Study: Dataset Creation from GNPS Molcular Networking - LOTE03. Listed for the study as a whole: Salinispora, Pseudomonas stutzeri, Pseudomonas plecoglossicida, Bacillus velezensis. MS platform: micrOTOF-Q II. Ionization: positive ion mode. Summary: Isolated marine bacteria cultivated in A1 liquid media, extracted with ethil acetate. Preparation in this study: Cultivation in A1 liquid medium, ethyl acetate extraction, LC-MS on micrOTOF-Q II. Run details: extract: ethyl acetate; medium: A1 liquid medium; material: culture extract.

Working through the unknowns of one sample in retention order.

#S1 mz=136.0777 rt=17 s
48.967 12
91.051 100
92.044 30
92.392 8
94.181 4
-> Ion formula C8H10NO+; adduct and structure open. This scan alone may not settle the call. Much of the strong signal is not assigned to this ion.

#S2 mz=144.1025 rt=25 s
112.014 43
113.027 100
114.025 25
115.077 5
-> Ion formula C7H14NO2+; adduct and structure open. Much of the strong signal is not assigned to this ion.

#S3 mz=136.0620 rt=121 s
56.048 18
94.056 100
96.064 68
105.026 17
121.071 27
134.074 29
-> Best ion formula, uncertain: C5H6N5+. This scan alone may not settle the call. Much of the strong signal is not assigned to this ion.

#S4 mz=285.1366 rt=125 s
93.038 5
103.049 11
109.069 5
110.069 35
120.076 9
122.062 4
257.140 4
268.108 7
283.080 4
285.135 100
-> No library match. No formula scored well. Losses from the precursor: NH3 to 268.108, CO to 257.140.

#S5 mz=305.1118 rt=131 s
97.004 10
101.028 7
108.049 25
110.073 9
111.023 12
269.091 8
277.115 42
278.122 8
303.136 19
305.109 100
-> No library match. No formula scored well. Losses from the precursor: CO to 277.115, 2 H2O to 269.091.

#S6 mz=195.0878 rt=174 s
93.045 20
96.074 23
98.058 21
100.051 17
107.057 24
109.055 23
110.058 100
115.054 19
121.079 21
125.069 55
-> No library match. Candidate ion formulas, none certain: C8H11N4O2+ (score 0.50, explains 60%). If right, neutral C8H10N4O2, [M+H]+. If C8H11N4O2+: fragments: 125.069 C6H9N2O+, 100.051 C3H6N3O+, 93.045 C5H5N2+.

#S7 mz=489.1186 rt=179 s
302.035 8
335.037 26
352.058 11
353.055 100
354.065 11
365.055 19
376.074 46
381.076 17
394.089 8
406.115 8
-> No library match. Candidate ion formulas, none certain: C19H25N2O11S+ (score 0.12, explains 89%).

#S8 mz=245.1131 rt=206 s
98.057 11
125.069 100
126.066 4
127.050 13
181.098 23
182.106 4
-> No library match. Candidate ion formulas, none certain: C10H17N2O5+ (score 0.21, explains 71%). Losses from the precursor: CH2O2 + H2O to 181.098.

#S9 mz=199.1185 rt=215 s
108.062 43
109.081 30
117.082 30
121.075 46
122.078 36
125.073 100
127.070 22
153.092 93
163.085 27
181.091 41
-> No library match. No formula scored well.

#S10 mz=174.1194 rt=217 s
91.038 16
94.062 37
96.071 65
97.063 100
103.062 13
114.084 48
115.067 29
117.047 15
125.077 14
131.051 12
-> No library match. No formula scored well. Losses from the precursor: C6H6 to 96.071.

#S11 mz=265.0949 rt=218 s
91.045 16
94.055 10
97.056 12
98.069 10
107.046 100 C2H7N2O3+ loss of C9H6N2O
108.046 16 C6H6NO+ loss of C5H7N3O3
113.103 12
117.059 10
123.090 10 C7H11N2+ loss of C4H2N2O4
263.102 18
-> Best ion formula, uncertain: C11H13N4O4+. This ion alone may not settle the call. (p = 0.51)

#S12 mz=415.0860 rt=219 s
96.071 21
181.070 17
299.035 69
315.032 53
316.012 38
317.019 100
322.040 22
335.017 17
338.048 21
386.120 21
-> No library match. Candidate ion formulas, none certain: C11H20N4O11P+ (score 0.10, explains 72%).

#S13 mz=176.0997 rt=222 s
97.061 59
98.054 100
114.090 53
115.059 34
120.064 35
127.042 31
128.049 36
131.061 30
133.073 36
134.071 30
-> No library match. No formula scored well. Fragments with one fitting formula: 120.064 C4H10NO3+.

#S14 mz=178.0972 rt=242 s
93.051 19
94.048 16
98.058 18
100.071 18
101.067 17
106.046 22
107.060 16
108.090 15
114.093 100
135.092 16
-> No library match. No formula scored well. Losses from the precursor: HNCO to 135.092.

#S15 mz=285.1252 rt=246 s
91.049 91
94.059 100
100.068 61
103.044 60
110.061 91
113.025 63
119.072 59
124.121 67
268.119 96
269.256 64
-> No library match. No formula scored well. Fragments with one fitting formula: 113.025 C5H5O3+.

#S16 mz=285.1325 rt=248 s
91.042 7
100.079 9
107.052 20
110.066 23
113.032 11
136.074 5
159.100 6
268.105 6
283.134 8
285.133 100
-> Best ion formula, uncertain: C15H17N4O2+. This scan alone may not settle the call.

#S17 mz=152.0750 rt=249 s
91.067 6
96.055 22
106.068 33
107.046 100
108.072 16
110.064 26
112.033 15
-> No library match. No formula scored well. Losses from the precursor: C2H2O to 110.064, CH2O2 to 106.068.

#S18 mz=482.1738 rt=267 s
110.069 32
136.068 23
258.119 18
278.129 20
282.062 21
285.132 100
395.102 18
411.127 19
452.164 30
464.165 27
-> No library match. No formula scored well. Losses from the precursor: H2O to 464.165, CH2O to 452.164.

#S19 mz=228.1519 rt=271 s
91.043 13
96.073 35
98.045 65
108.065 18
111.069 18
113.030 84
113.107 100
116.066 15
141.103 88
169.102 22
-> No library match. No formula scored well. Fragments with one fitting formula: 113.107 C6H13N2+.

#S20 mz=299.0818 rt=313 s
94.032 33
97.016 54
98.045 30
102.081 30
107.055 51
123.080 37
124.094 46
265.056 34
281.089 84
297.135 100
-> Best ion formula, uncertain: C14H16KN2O3+. This ion alone may not settle the call. Much of the strong signal is not assigned to this ion.

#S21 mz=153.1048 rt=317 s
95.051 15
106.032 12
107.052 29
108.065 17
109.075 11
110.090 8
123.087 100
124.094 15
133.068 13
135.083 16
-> Best ion formula, uncertain: C8H13N2O+. This scan alone may not settle the call. Much of the strong signal is not assigned to this ion.

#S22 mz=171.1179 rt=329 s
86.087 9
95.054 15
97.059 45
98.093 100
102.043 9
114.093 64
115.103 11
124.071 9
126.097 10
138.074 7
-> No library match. No formula scored well.

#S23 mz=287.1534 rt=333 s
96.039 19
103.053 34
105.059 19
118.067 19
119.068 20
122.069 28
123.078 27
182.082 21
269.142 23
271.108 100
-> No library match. No formula scored well. Losses from the precursor: H2O to 269.142.

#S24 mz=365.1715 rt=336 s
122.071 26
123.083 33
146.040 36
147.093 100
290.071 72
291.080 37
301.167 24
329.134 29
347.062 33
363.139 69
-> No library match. No formula scored well.

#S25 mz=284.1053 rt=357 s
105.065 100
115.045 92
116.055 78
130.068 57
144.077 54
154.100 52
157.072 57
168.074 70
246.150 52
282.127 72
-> Best ion formula, uncertain: C15H14N3O3+. This ion alone may not settle the call.

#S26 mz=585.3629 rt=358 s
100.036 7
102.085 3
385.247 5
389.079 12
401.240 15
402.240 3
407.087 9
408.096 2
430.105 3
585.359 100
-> [M+H]+ of C27H48N6O8; best candidate, uncertain: dehydroxynocardamine, O=C1CCC(O)=NCCCCCN=C(O)CCC(O)=NCCCCCN(O)C(=O)CCC(O)=NCCCCCN1O.

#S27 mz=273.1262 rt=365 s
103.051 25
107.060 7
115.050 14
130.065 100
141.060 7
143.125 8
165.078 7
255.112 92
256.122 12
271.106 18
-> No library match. Candidate ion formulas, none certain: C15H17N2O3+ (score 0.51, explains 69%). If right, neutral C15H16N2O3, [M+H]+. If C15H17N2O3+: peaks explained: 255.112 C15H15N2O2+, 130.065 C9H8N+, 115.050 C4H7N2O2+, 107.060 C6H7N2+, 103.051 C3H7N2O2+.

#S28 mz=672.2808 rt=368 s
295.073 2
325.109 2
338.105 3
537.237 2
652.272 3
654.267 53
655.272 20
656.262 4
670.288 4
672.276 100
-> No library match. Candidate ion formulas, none certain: C34H40F2N3O9+ (score 0.54, explains 91%); C38H42NO10+ (score 0.35, explains 83%); C33H42N3O12+ (score 0.11, explains 86%). If right, neutral C34H39F2N3O9, [M+H]+. If C34H40F2N3O9+: assigned ions: 654.267 C34H38F2N3O8+, 652.272 C34H39FN3O9+. Losses from the precursor: H2O to 654.267.

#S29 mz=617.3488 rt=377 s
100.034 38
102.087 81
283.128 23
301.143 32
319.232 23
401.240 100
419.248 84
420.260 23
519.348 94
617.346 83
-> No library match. No formula scored well.

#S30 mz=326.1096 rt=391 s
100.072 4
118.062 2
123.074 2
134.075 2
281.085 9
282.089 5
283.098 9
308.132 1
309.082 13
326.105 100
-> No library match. No formula scored well. Losses from the precursor: NH3 to 309.082, CH3NO to 281.085.

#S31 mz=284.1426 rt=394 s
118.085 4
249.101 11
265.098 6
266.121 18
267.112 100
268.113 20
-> Reads as metal adduct ion. (p = 0.69)

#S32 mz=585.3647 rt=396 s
100.034 10
102.086 5
112.040 1 C5H6NO2+
267.137 1
385.243 13
386.248 2
401.239 12
402.242 3
484.258 1
585.359 100 C27H49N6O8+ (precursor)
-> [M+H]+ of C27H48N6O8; best candidate, uncertain: dehydroxynocardamine, O=C1CCC(O)=NCCCCCN=C(O)CCC(O)=NCCCCCN(O)C(=O)CCC(O)=NCCCCCN1O. (p = 0.60).
Chance of each structure for C27H48N6O8 [M+H]+: dehydroxynocardamine, O=C1CCC(O)=NCCCCCN=C(O)CCC(O)=NCCCCCN(O)C(=O)CCC(O)=NCCCCCN1O 0.60 | not listed 0.40

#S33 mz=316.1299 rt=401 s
132.044 7 C8H6NO+ loss of C8H12N2O3
146.063 4
252.129 4
253.094 5
254.098 5
270.118 21
280.100 8
298.120 100 C16H16N3O3+ loss of H2O
299.128 26
300.134 8
-> Ion C16H18N3O4+, likely [M+H]+ of C16H17N3O4; structure open. (p = 0.78)

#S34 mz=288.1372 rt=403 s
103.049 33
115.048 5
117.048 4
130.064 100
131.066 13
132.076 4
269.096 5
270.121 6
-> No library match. Candidate ion formulas, none certain: C15H18N3O3+ (score 0.11, explains 58%). Fragments with one fitting formula: 103.049 C3H7N2O2+.
